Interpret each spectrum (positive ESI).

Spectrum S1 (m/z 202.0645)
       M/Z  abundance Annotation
   58.0656         35   C3H8N+
  100.0215         36  C4H6NS+
  114.0373         40 C5H8NS+ (C2H4N2O2 lost)
  127.0326         30 C5H7N2S+ (C2H5NO2 lost)
  128.0403        732
  129.0480         34 C5H9N2S+ (C2H3NO2 lost)
  139.0322         80 C6H7N2S+ (CH5NO2 lost)
  141.0479        649 C6H9N2S+ (CH3NO2 lost)
  156.0588        226 C6H10N3S+ (CH2O2 lost)
  157.0431         46 C6H9N2OS+ (CH3NO lost)
  167.0278         61 C7H7N2OS+ (H2O + NH3 lost)
  182.0452         92
  185.0378        437 C7H9N2O2S+ (NH3 lost)
  202.0644        999 C7H12N3O2S+ (precursor)
-> Tentatively Ovothiol A, Cn1cnc(S)c1CC(N)C(=O)O (C7H11N3O2S, [M+H]+). Class: Carboxylic acids and derivatives. Observed at 181 s.
Structure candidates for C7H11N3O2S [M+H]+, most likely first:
- Ovothiol A, Cn1cnc(S)c1CC(N)C(=O)O 0.54
- Cn1cnc(CC(N)C(=O)O)c1S 0.09
- Cn1c(CC(N)C(=O)O)c[nH]c1=S 0.05
- something else 0.32

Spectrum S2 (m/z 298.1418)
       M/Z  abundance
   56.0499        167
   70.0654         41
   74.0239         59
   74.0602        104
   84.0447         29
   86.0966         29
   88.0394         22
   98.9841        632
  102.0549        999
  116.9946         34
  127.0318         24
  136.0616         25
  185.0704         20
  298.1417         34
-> Fragments with one fitting formula: 102.0549 C4H8NO2+, 74.0602 C3H8NO+, 74.0239 C2H4NO2+, 56.0499 C3H6N+. No confident formula. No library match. Observed at 180 s.

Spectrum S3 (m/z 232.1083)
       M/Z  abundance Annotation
   57.0452         86  C2H5N2+
   58.0655         16   C3H8N+
  110.0711         14  C5H8N3+
  146.0598        135 C9H8NO+ (C3H6N2O lost)
  148.0758         22 C9H10NO+ (C3H4N2O lost)
  161.0473         11
  167.1482         22
  175.0863         11 C10H11N2O+ (C2H3NO lost)
  187.0876         22
  190.1337          9
  204.1134         13 C11H14N3O+ (CO lost)
  217.0845         70 C11H11N3O2+•
  223.1934         12
  232.1081        999 C12H14N3O2+ (precursor)
-> Best ion formula, uncertain: C12H14N3O2+. Observed at 179 s.
Structure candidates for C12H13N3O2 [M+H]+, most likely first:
- COc1ccc(C=C2NC(=N)N(C)C2=O)cc1 0.10
- something else 0.90

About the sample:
Source given for the study: environmental samples
MS platform: Q Exactive
Method: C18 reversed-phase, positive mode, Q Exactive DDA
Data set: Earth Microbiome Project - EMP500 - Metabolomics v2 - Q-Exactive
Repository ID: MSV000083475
